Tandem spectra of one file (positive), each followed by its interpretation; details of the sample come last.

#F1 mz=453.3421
114.0909 3
209.1644 10 C12H21N2O+
226.1907 3
227.1750 2
228.1591 5 C12H22NO3+
261.1307 1
321.2652 2
322.2481 31 C18H32N3O2+
339.2746 2
340.2585 8 C18H34N3O3+
435.3320 95 C24H43N4O3+ (H2O lost)
453.3424 100 C24H45N4O4+ (precursor)
Annotation: Tentatively O=C1CCCCCNC(=O)CCCCCNC(=O)CCCCCNC(=O)CCCCCN1 (C24H44N4O4, [M+H]+). Likely class: Lactams. (p = 0.64). tR 3.9 min.
Possible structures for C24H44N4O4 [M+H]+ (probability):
O=C1CCCCCNC(=O)CCCCCNC(=O)CCCCCNC(=O)CCCCCN1 (0.64)
none of these (0.36)

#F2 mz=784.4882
73.0285 1
73.0645 1
87.0435 19 C4H7O2+
89.0592 100 C4H9O2+
103.0383 1
107.0698 8 C4H11O3+
117.0901 3
130.0857 2
131.0698 8 C6H11O3+
133.0854 87 C6H13O3+
151.0959 2
175.0962 3
177.1115 18 C8H17O4+
Annotation: Likely HO-PEG17-OH, OCCOCCOCCOCCOCCOCCOCCOCCOCCOCCOCCOCCOCCOCCOCCOCCOCCO (C34H70O18, [M+NH4]+). Likely class: Organooxygen compounds. (p = 0.87). tR 4.6 min.
Possible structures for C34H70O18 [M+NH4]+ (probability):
HO-PEG17-OH, OCCOCCOCCOCCOCCOCCOCCOCCOCCOCCOCCOCCOCCOCCOCCOCCOCCO (0.87)
none of these (0.13)

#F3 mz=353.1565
181.0836 2 C8H14NaO3+
193.0834 2 C9H14NaO3+
195.0620 3 C8H12NaO4+
209.0782 4 C9H14NaO4+
249.1090 6 C12H18NaO4+
251.0878 2 C11H16NaO5+
265.1047 2 C12H18NaO5+ (C4H8O2 lost)
291.1558 4 C15H24NaO4+ (CH2O3 lost)
293.1347 4 C14H22NaO5+ (C2H4O2 lost)
309.1298 2 C14H22NaO6+ (C2H4O lost)
321.1295 5 C15H22NaO6+ (CH4O lost)
335.1456 10 C16H24NaO6+ (H2O lost)
335.1821 3
353.1555 100 C16H26NaO7+ (precursor)
Annotation: Best ion formula, uncertain: C16H26NaO7+. (p = 0.56). tR 4.9 min.

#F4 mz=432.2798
87.0437 4
89.0593 85 C4H9O2+
107.0699 7 C4H11O3+
131.0700 3
133.0856 100 C6H13O3+
151.0964 2
175.0963 2
177.1118 25 C8H17O4+
221.1380 3
239.1480 2
283.1745 2
327.2002 2
371.2260 2
415.2527 5 C18H39O10+ (NH3 lost)
Annotation: Likely Nonaethylene glycol, OCCOCCOCCOCCOCCOCCOCCOCCOCCO (C18H38O10, [M+NH4]+). Likely class: Organooxygen compounds. (p = 0.88). tR 3.4 min.
Possible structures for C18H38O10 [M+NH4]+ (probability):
Nonaethylene glycol, OCCOCCOCCOCCOCCOCCOCCOCCOCCO (0.88)
none of these (0.12)

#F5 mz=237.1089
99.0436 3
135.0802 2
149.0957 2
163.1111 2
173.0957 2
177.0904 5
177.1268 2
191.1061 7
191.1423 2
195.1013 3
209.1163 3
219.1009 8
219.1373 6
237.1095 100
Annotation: Best ion formula, uncertain: C11H18NaO4+. The call may need more than this one scan. tR 4.2 min.

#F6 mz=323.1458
179.0677 1 C8H12NaO3+
207.0987 3 C10H16NaO3+
219.0993 1 C11H16NaO3+
249.1104 1 C14H17O4+ (CH7NaO2 lost)
261.1459 1 C14H22NaO3+ (CH2O3 lost)
263.1263 2 C15H19O4+ (H5NaO2 lost)
265.1407 1 C13H22NaO4+ (C2H2O2 lost)
277.1426 2
279.1562 1 C14H24NaO4+ (CO2 lost)
287.1620 1
291.1192 2 C14H20NaO5+ (CH4O lost)
305.1354 5 C15H22NaO5+ (H2O lost)
305.1723 2
323.1449 100 C15H24NaO6+ (precursor)
Annotation: Ion C15H24NaO6+, likely [M+Na]+ of C15H24O6; structure open. This scan alone may not settle the call. (p = 0.83). tR 4.8 min.

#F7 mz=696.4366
73.0644 2
87.0436 17 C4H7O2+
89.0592 100 C4H9O2+
107.0698 8 C4H11O3+
117.0907 3
130.0858 2
131.0697 7 C6H11O3+
133.0854 94 C6H13O3+
149.1169 1
151.0960 2
175.0959 3
177.1116 17 C8H17O4+
221.1380 2
Annotation: Likely HO-PEG15-OH, OCCOCCOCCOCCOCCOCCOCCOCCOCCOCCOCCOCCOCCOCCOCCO (C30H62O16, [M+NH4]+). Likely class: Organooxygen compounds. (p = 0.89). tR 4.4 min.
Possible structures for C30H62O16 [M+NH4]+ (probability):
HO-PEG15-OH, OCCOCCOCCOCCOCCOCCOCCOCCOCCOCCOCCOCCOCCOCCOCCO (0.89)
none of these (0.11)

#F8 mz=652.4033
73.0643 2
87.0437 15 C4H7O2+
89.0593 100
107.0699 8 C4H11O3+
117.0904 2
130.0862 2
131.0699 7 C6H11O3+
133.0856 92
134.0887 1
149.1168 1
151.0960 2
175.0964 3
177.1117 20
221.1383 2
Annotation: Best ion formula, uncertain: C35H58NO10+. The call may need more than this one scan. (p = 0.74). tR 4.3 min.

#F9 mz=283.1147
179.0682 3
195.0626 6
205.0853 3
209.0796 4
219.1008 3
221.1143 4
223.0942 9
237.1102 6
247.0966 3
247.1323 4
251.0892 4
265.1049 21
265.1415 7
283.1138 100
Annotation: Best ion formula, uncertain: C12H20NaO6+. tR 3.8 min.

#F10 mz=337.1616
221.1146 2 C11H18NaO3+
223.0935 2 C10H16NaO4+
249.1090 2 C12H18NaO4+ (C4H8O2 lost)
251.0882 2 C11H16NaO5+ (C5H10O lost)
265.1041 4 C12H18NaO5+ (C4H8O lost)
275.1607 2 C15H24NaO3+ (CH2O3 lost)
277.1036 5 C13H18NaO5+ (C3H8O lost)
279.1205 2
291.1194 2 C14H20NaO5+ (C2H6O lost)
291.1564 2 C15H24NaO4+ (CH2O2 lost)
293.1352 2 C14H22NaO5+ (C2H4O lost)
319.1148 2
319.1508 9 C16H24NaO5+ (H2O lost)
337.1607 100 C16H26NaO6+ (precursor)
Annotation: Ion C16H26NaO6+, likely [M+Na]+ of C16H26O6; structure open. This scan alone may not settle the call. (p = 0.70). tR 4.8 min.

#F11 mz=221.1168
121.0645 11 C8H9O+
147.1165 4 C11H15+ (C2H2O3 lost)
149.0594 9 C9H9O2+ (C4H8O lost)
161.0959 10 C11H13O+ (C2H4O2 lost)
163.0753 4 C10H11O2+ (C3H6O lost)
165.0907 14 C10H13O2+ (C3H4O lost)
175.0751 5 C11H11O2+ (C2H6O lost)
175.1115 19 C12H15O+ (CH2O2 lost)
179.1063 9 C11H15O2+ (C2H2O lost)
185.0593 5
193.1219 8 C12H17O2+ (CO lost)
203.0700 23
203.1064 17 C13H15O2+ (H2O lost)
221.1163 100 C13H17O3+ (precursor)
Annotation: Ion formula C13H17O3+; adduct and structure open. (p = 0.99). tR 4.3 min.

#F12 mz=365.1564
209.0775 3 C9H14NaO4+
223.0936 2 C10H16NaO4+
235.0938 2 C11H16NaO4+
249.1090 2 C12H18NaO4+
261.1461 2 C14H22NaO3+
303.1568 2 C16H24NaO4+ (CH2O3 lost)
305.1346 5 C15H22NaO5+ (C2H4O2 lost)
307.1504 3 C15H24NaO5+ (C2H2O2 lost)
319.1510 4 C16H24NaO5+ (CH2O2 lost)
321.1665 4 C16H26NaO5+ (CO2 lost)
333.1306 3 C16H22NaO6+ (CH4O lost)
347.1454 6 C17H24NaO6+ (H2O lost)
347.1828 7
365.1557 100 C17H26NaO7+ (precursor)
Annotation: Ion C17H26NaO7+, likely [M+Na]+ of C17H26O7; structure open. (p = 0.80). tR 5.1 min.

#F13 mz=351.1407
193.0836 2 C9H14NaO3+
209.0787 1 C9H14NaO4+
223.0936 2 C10H16NaO4+
235.0934 2 C11H16NaO4+
247.1310 1
289.1393 2 C15H22NaO4+ (CH2O3 lost)
291.1199 7 C14H20NaO5+ (C2H4O2 lost)
293.1361 2 C14H22NaO5+ (C2H2O2 lost)
305.1356 4 C15H22NaO5+ (CH2O2 lost)
307.1517 4 C15H24NaO5+ (CO2 lost)
319.1150 2 C15H20NaO6+ (CH4O lost)
333.1314 7
333.1679 5
351.1413 100 C16H24NaO7+ (precursor)
Annotation: Ion C16H24NaO7+, likely [M+Na]+ of C16H24O7; structure open. (p = 0.80). tR 4.5 min.

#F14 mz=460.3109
87.0436 5 C4H7O2+
89.0593 77 C4H9O2+
103.0386 5 C4H7O3+
107.0698 6 C4H11O3+
131.0701 4 C6H11O3+
133.0856 100 C6H13O3+
175.0953 3
177.1118 27 C8H17O4+
221.1374 4
239.1493 2
283.1766 3
327.2004 3
371.2304 3
415.2520 8 C18H39O10+ (C2H7N lost)
Annotation: Tentatively PEG-10EO, CCOCCOCCOCCOCCOCCOCCOCCOCCOCCO (C20H42O10, [M+NH4]+). Likely class: Organooxygen compounds. (p = 0.54). tR 3.4 min.
Possible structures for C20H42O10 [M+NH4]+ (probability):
PEG-10EO, CCOCCOCCOCCOCCOCCOCCOCCOCCOCCO (0.54)
none of these (0.46)

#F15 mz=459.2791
73.0642 1
87.0436 7 C4H7O2+
89.0592 100 C4H9O2+
107.0697 8 C4H11O3+
117.0903 1
130.0862 1
131.0698 3
133.0854 81 C6H13O3+
149.1167 1
151.0960 1
175.0959 1
177.1115 13 C8H17O4+
Annotation: Likely decaethylene glycol, OCCOCCOCCOCCOCCOCCOCCOCCOCCOCCO (C20H42O11, [M+H]+). Likely class: Organooxygen compounds. (p = 0.72). tR 3.7 min.
Possible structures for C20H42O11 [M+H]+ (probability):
decaethylene glycol, OCCOCCOCCOCCOCCOCCOCCOCCOCCOCCO (0.72)
none of these (0.28)

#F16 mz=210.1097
85.1011 2
96.0804 4 C6H10N+
111.0800 60 C7H11O+ (C2H6NNaO2 lost)
124.0392 6
126.0544 13 C6H8NO2+ (C3H9NaO lost)
128.1064 4 C7H14NO+ (C2H3NaO2 lost)
164.0795 2
178.0504 2
178.1587 9
192.0661 2
192.1096 2
210.1089 100 C9H17NNaO3+ (precursor)
Annotation: Ion C9H17NNaO3+, likely [M+Na]+ of C9H17NO3; structure open. Another ion of the same compound would help confirm this. (p = 0.80). tR 3.5 min.

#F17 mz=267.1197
99.0436 2
179.1063 2
191.1061 2
203.1065 3
203.1426 2
207.0988 77 C10H16NaO3+ (C2H4O2 lost)
207.1351 3
209.1168 5 C12H17O3+ (H3NaO2 lost)
221.1165 5
221.1534 2
231.1373 5
249.1111 6
249.1476 9
267.1199 100 C12H20NaO5+ (precursor)
Annotation: Best ion formula, uncertain: C12H20NaO5+. The call may need more than this one scan. (p = 0.64). tR 4.6 min.

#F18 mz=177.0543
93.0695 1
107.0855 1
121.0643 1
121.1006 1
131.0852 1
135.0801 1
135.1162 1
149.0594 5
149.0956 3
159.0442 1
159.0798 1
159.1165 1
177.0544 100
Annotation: Best ion formula, uncertain: C10H9O3+. The call may need more than this one scan. tR 4.8 min.

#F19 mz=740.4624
87.0435 16 C4H7O2+
89.0592 100 C4H9O2+
107.0697 10 C4H11O3+
130.0857 4
131.0697 10 C6H11O3+
133.0854 92 C6H13O3+
149.9907 2
175.0968 5 C8H15O4+
177.1117 16 C8H17O4+
206.1268 3
233.7685 2
489.1989 2
519.1448 3
672.9433 2
Annotation: Likely HO-PEG16-OH, OCCOCCOCCOCCOCCOCCOCCOCCOCCOCCOCCOCCOCCOCCOCCOCCO (C32H66O17, [M+NH4]+). Likely class: Organooxygen compounds. (p = 0.83). tR 4.6 min.
Possible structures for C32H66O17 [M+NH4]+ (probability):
HO-PEG16-OH, OCCOCCOCCOCCOCCOCCOCCOCCOCCOCCOCCOCCOCCOCCOCCOCCO (0.83)
none of these (0.17)

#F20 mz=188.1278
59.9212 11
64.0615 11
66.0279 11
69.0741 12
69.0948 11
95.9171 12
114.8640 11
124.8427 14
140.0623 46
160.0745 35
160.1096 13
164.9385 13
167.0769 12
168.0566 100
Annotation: Ion formula C9H18NO3+; adduct and structure open. This scan alone may not settle the call. tR 3.5 min.

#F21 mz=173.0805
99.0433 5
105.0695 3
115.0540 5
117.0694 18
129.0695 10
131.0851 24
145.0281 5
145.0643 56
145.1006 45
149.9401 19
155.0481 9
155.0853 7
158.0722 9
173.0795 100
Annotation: Best ion formula, uncertain: C8H13O4+. Another ion of the same compound would help confirm this. tR 3.6 min.

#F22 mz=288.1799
60.0387 6
112.0467 6
113.0592 9 C6H9O2+
143.8132 6
165.0902 20
199.1321 100 C11H19O3+ (C3H7NO2 lost)
225.1109 19 C12H17O4+ (C2H9NO lost)
235.0956 8
242.0814 11
253.1055 14
260.1252 7
270.0769 16
270.1126 14
270.1451 11 C14H22O5+•
Annotation: Best ion formula, uncertain: C14H26NO5+. (p = 0.61). tR 3.7 min.

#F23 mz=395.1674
193.0834 3 C9H14NaO3+
195.0622 3 C8H12NaO4+
209.0781 4 C9H14NaO4+
223.0935 6 C10H16NaO4+
225.0725 3 C9H14NaO5+
279.1192 4 C13H20NaO5+
305.1699 5
307.1509 6 C15H24NaO5+ (C3H4O3 lost)
333.1664 4 C17H26NaO5+ (CH2O3 lost)
335.1455 4 C16H24NaO6+ (C2H4O2 lost)
363.1396 3 C17H24NaO7+ (CH4O lost)
377.1551 11 C18H26NaO7+ (H2O lost)
377.1929 3
395.1655 100 C18H28NaO8+ (precursor)
Annotation: Ion C18H28NaO8+, likely [M+Na]+ of C18H28O8; structure open. (p = 0.76). tR 4.9 min.

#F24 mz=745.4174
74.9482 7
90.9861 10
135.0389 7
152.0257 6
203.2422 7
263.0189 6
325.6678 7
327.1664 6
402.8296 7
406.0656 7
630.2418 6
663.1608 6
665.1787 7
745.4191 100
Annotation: Best ion formula, uncertain: C32H66NaO17+. Another ion of the same compound would help confirm this. tR 4.6 min.

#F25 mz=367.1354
193.0836 3 C9H14NaO3+
197.0414 3 C7H10NaO5+
211.0574 3 C8H12NaO5+
225.0728 3 C9H14NaO5+
235.0934 3 C11H16NaO4+
249.1090 5 C12H18NaO4+
263.1252 3 C13H20NaO4+
307.1147 4 C14H20NaO6+ (C2H4O2 lost)
321.1327 3
323.1452 3 C15H24NaO6+ (CO2 lost)
335.1090 3 C15H20NaO7+ (CH4O lost)
349.1245 5 C16H22NaO7+ (H2O lost)
349.1620 8
367.1350 100 C16H24NaO8+ (precursor)
Annotation: Ion C16H24NaO8+, likely [M+Na]+ of C16H24O8; structure open. (p = 0.87). tR 4.5 min.

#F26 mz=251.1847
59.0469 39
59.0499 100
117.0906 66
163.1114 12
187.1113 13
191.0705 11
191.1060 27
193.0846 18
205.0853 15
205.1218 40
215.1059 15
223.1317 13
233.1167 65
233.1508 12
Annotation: Ion C12H27O5+, likely [M+H]+ of C12H26O5; structure open. tR 4.2 min.

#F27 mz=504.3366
87.0434 7 C4H7O2+
89.0592 83 C4H9O2+
103.0385 2
107.0699 6 C4H11O3+
131.0698 3
133.0854 100 C6H13O3+
151.0961 3
175.0960 3
177.1115 26 C8H17O4+
221.1386 3
239.1507 2
283.1750 2
459.2739 3
Annotation: Tentatively CCOCCOCCOCCOCCOCCOCCOCCOCCOCCOCCO (C22H46O11, [M+NH4]+). Likely class: Organooxygen compounds. (p = 0.64). tR 3.6 min.
Possible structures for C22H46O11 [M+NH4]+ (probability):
CCOCCOCCOCCOCCOCCOCCOCCOCCOCCOCCO (0.64)
OCCOCCOCCOCCOCCCCOCCOCCOCCOCCOCCO (0.03)
none of these (0.33)

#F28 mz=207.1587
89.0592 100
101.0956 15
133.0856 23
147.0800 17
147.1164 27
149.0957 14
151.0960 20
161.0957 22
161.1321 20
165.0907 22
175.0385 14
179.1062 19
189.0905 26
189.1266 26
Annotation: Tentatively Triethylene glycol monobutyl ether, CCCCOCCOCCOCCO (C10H22O4, [M+H]+). tR 4.8 min.

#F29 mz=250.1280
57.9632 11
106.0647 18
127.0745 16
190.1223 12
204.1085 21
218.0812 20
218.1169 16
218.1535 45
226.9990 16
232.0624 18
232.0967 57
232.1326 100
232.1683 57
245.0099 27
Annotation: Ion formula C10H20NO6+; adduct and structure open. This scan alone may not settle the call. tR 3.6 min.

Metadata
Source given for the study: environmental samples
Instrument: LTQ Orbitrap Elite
Study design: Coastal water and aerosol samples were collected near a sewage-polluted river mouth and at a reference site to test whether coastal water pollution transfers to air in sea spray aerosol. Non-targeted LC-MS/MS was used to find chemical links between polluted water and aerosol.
Sample metadata: material: sea spray aerosol on filter
Study: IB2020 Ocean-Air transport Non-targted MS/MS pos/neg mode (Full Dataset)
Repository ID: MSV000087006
